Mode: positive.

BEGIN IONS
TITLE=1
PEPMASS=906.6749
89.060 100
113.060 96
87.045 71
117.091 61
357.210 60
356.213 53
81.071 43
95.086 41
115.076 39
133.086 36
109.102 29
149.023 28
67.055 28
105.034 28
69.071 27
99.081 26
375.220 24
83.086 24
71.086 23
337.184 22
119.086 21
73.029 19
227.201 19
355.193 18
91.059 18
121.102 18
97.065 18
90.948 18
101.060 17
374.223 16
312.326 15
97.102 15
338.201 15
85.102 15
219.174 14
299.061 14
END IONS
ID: By mass alone: 97.102 C7H13+, 89.060 C4H9O2+, 87.045 C4H7O2+, 85.102 C6H13+, 83.086 C6H11+, 81.071 C6H9+, 73.029 C3H5O2+, 71.086 C5H11+, 69.071 C5H9+, 67.055 C5H7+. Commonly read as 89.060 (polyethylene glycol unit), though other structures fit. Retention 47.4 min.

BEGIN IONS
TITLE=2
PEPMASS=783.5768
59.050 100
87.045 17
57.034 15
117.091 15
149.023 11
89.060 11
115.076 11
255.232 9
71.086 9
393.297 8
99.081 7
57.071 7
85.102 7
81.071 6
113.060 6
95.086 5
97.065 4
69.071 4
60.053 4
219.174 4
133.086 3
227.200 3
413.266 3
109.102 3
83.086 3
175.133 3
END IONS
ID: By mass alone: 89.060 C4H9O2+, 87.045 C4H7O2+, 85.102 C6H13+, 81.071 C6H9+, 71.086 C5H11+, 59.050 C3H7O+, 57.071 C4H9+, 57.034 C3H5O+. Retention 47.3 min.

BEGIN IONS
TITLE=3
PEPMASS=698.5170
59.050 100 C3H7O+
312.326 19 C20H42NO+
87.045 17 C4H7O2+
57.034 17 C3H5O+
117.091 16 C6H13O2+
357.209 16 C22H29O4+
227.200 12 C14H27O2+
115.076 10 C6H11O2+
89.060 8
90.948 8
55.935 8
99.081 7 C6H11O+
81.070 7 C6H9+
72.938 7
95.086 6 C7H11+
101.060 6 C5H9O2+
356.211 6 C18H30NO6+
71.086 6 C5H11+
151.977 6
57.071 5 C4H9+
109.101 5 C8H13+
113.060 5 C6H9O2+
338.192 5 C25H24N+
83.086 4 C6H11+
69.071 4 C5H9+
339.197 4 C22H27O3+
129.971 4
375.219 4 C22H31O5+
313.329 4
97.102 4
336.174 4
97.065 4
131.987 4
149.023 3
175.133 3
337.181 3
END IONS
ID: Ion formula probably C39H72NO9+. Retention 47.4 min.

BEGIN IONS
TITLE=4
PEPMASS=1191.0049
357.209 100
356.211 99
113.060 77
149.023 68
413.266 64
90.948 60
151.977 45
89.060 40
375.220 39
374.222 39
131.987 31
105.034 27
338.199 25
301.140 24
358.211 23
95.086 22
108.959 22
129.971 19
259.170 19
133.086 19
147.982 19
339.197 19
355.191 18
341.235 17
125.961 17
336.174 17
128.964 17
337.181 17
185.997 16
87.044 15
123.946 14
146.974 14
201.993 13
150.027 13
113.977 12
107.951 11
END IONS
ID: By mass alone: 89.060 C4H9O2+, 87.044 C4H7O2+. Commonly read as 89.060 (polyethylene glycol unit), though other structures fit. Retention 47.3 min.

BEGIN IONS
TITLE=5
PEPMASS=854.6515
149.023 100
227.200 49 C14H27O2+
71.086 30 C5H11+
89.060 28
87.045 26 C4H7O2+
85.102 20 C6H13+
117.091 20 C6H13O2+
113.060 19 C6H9O2+
115.076 15 C6H11O2+
81.071 12 C6H9+
95.086 10 C7H11+
167.034 9 C8H7O4+
133.086 9
150.027 9
99.081 9 C6H11O+
69.071 8 C5H9+
109.102 7 C8H13+
228.204 7
91.058 6
67.055 6 C5H7+
97.065 6 C6H9O+
74.061 5 C3H8NO+
105.034 5 C7H5O+
403.240 5 C31H31+
83.086 5 C6H11+
60.053 4
121.101 4 C9H13+
73.029 4 C3H5O2+
175.134 4
97.102 4
307.263 4
299.062 4
447.349 3
101.060 3
184.073 3
101.097 3
END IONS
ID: Ion formula probably C52H88NO8+. This ion alone may not settle the call. Retention 47.3 min.

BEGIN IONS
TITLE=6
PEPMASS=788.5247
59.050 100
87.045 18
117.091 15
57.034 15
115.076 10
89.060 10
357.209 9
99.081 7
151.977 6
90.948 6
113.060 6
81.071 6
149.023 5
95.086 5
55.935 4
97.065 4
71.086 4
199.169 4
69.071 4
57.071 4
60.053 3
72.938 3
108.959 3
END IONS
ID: By mass alone: 89.060 C4H9O2+, 87.045 C4H7O2+, 81.071 C6H9+, 59.050 C3H7O+, 57.034 C3H5O+. Retention 47.4 min.

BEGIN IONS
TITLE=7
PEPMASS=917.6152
415.175 100
163.112 89 C11H15O+
471.237 57
83.050 49 C5H7O+
219.174 42 C15H23O+
107.049 38 C7H7O+
527.300 37 C31H43O7+
149.060 35 C9H9O2+
259.169 28 C17H23O2+
227.200 27 C14H27O2+
416.178 25
472.241 17
228.204 14
87.045 14 C4H7O2+
528.303 13
255.232 12 C16H31O2+
205.122 12 C13H17O2+
113.060 11 C6H9O2+
89.060 11
267.122 11 C14H19O5+
256.235 10
563.227 10 C32H35O9+
164.115 9
365.196 9 C20H29O6+
117.091 9 C6H13O2+
309.133 8 C16H21O6+
260.173 8
115.076 8 C6H11O2+
159.080 8 C11H11O+
619.290 7 C36H43O9+
203.107 7 C13H15O2+
220.178 7
81.070 5 C6H9+
95.086 5 C7H11+
564.230 5
99.081 4 C6H11O+
END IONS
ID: Tentatively CC(C)(C)c1cc(CCC(=O)OCC(CO)(COC(=O)CCc2cc(C(C)(C)C)c(O)c(C(C)(C)C)c2)COC(=O)CCc2cc(C(C)(C)C)c(O)c(C(C)(C)C)c2)cc(C(C)(C)C)c1O or a related isomer (C56H84O10, [M+H]+). Retention 47.4 min.
Chance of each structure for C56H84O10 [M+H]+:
- 0.42 CC(C)(C)c1cc(CCC(=O)OCC(CO)(COC(=O)CCc2cc(C(C)(C)C)c(O)c(C(C)(C)C)c2)COC(=O)CCc2cc(C(C)(C)C)c(O)c(C(C)(C)C)c2)cc(C(C)(C)C)c1O
- 0.58 other

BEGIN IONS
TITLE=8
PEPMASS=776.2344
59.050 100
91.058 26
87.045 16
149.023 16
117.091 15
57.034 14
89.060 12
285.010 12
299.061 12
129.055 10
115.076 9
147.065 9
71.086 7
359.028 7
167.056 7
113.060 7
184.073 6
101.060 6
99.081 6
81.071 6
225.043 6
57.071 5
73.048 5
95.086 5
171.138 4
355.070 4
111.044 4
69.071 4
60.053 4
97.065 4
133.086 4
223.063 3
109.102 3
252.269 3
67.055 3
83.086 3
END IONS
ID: By mass alone: 89.060 C4H9O2+, 87.045 C4H7O2+, 81.071 C6H9+, 71.086 C5H11+, 59.050 C3H7O+, 57.071 C4H9+, 57.034 C3H5O+. Retention 47.3 min.

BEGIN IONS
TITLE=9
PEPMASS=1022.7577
113.060 100 C6H9O2+
89.060 82 C4H9O2+
357.209 64 C22H29O4+
259.169 62 C17H23O2+
87.045 45 C4H7O2+
74.061 43
95.086 35 C7H11+
81.071 34 C6H9+
149.023 27
90.948 26
105.034 25 C7H5O+
219.174 25 C15H23O+
117.091 25 C6H13O2+
133.086 25
151.977 23
336.174 21 C25H22N+
109.102 19 C8H13+
375.220 19 C22H31O5+
115.076 19 C6H11O2+
356.213 17
337.180 17 C22H25O3+
73.029 16 C3H5O2+
101.060 16 C5H9O2+
108.959 16
72.938 14
99.081 14 C6H11O+
335.164 14 C22H23O3+
83.086 14 C6H11+
339.198 14 C22H27O3+
91.059 13
338.192 13 C25H24N+
225.043 13
203.106 13 C13H15O2+
71.086 12 C5H11+
108.066 12
107.086 12 C8H11+
END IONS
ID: Ion formula probably C51H108NO18+. The call may need more than this one scan. Retention 47.5 min.

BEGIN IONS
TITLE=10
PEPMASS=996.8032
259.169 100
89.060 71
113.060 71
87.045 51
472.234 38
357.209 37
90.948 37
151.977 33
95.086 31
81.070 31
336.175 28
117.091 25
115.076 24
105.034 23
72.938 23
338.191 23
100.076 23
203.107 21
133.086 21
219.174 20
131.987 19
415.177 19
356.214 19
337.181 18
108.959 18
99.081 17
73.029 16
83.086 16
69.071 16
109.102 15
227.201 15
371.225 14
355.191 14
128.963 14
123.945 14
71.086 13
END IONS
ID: By mass alone: 89.060 C4H9O2+, 87.045 C4H7O2+, 83.086 C6H11+, 81.070 C6H9+, 73.029 C3H5O2+, 71.086 C5H11+, 69.071 C5H9+. Commonly read as 89.060 (polyethylene glycol unit), though other structures fit. Retention 47.4 min.

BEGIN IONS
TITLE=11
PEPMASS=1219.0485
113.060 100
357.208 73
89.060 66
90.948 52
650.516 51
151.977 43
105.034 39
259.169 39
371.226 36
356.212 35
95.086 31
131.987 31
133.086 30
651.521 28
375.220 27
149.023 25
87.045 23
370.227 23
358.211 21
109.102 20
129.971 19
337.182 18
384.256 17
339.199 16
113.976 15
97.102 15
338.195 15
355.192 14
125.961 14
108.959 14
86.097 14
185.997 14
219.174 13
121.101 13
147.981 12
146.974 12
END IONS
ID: By mass alone: 97.102 C7H13+, 89.060 C4H9O2+, 87.045 C4H7O2+, 86.097 C5H12N+. Commonly read as 89.060 (polyethylene glycol unit), though other structures fit. Retention 47.4 min.

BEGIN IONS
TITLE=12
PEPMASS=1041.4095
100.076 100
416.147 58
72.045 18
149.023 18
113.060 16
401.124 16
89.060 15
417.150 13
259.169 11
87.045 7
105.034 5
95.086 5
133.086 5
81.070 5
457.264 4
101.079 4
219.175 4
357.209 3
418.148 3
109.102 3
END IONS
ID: By mass alone: 95.086 C7H11+, 89.060 C4H9O2+, 87.045 C4H7O2+, 72.045 C3H6NO+. Commonly read as 89.060 (polyethylene glycol unit), though other structures fit. Retention 47.3 min.

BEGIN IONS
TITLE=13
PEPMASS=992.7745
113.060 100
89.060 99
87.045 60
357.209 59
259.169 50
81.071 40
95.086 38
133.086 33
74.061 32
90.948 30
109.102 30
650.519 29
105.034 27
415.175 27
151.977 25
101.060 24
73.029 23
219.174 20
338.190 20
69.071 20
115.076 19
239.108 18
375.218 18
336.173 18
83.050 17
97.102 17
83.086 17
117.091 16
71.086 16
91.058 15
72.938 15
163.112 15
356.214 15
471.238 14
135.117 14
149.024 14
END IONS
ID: By mass alone: 97.102 C7H13+, 89.060 C4H9O2+, 87.045 C4H7O2+, 83.086 C6H11+, 81.071 C6H9+, 74.061 C3H8NO+, 73.029 C3H5O2+, 71.086 C5H11+, 69.071 C5H9+. Commonly read as 89.060 (polyethylene glycol unit), though other structures fit. Retention 47.4 min.

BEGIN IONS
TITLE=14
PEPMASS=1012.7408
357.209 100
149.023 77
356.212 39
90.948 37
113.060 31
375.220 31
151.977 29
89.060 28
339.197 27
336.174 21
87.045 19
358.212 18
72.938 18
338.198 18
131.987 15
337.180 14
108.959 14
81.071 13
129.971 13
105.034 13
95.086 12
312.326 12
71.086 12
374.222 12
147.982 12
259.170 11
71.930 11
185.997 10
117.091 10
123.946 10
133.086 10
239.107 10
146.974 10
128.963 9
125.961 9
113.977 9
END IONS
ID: By mass alone: 89.060 C4H9O2+, 87.045 C4H7O2+, 81.071 C6H9+, 71.086 C5H11+. Commonly read as 89.060 (polyethylene glycol unit), though other structures fit. Retention 47.3 min.

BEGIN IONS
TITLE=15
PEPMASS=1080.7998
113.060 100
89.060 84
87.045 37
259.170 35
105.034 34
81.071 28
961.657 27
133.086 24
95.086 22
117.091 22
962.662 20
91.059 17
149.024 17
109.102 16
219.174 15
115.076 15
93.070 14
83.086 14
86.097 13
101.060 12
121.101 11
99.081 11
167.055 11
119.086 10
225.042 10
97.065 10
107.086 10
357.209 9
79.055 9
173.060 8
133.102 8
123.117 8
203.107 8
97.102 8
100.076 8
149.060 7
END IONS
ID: By mass alone: 97.102 C7H13+, 89.060 C4H9O2+, 87.045 C4H7O2+, 86.097 C5H12N+, 83.086 C6H11+, 81.071 C6H9+, 79.055 C6H7+. Commonly read as 89.060 (polyethylene glycol unit), though other structures fit. Retention 47.3 min.

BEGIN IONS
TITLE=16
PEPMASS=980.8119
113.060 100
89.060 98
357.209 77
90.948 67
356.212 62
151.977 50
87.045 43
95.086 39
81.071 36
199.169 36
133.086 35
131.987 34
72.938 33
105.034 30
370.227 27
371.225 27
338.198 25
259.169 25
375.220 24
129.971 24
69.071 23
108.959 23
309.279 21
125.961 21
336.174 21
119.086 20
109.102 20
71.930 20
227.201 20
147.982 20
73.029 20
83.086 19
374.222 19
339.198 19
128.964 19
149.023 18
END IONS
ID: By mass alone: 89.060 C4H9O2+, 87.045 C4H7O2+, 83.086 C6H11+, 81.071 C6H9+, 73.029 C3H5O2+, 69.071 C5H9+. Commonly read as 89.060 (polyethylene glycol unit), though other structures fit. Retention 47.2 min.

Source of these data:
Organism or sample type: Theonella swinhoei
MS platform: Q Exactive
Study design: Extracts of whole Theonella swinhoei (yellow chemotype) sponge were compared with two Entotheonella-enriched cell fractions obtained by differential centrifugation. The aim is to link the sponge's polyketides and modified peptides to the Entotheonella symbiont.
Strain: yellow chemotype
Project: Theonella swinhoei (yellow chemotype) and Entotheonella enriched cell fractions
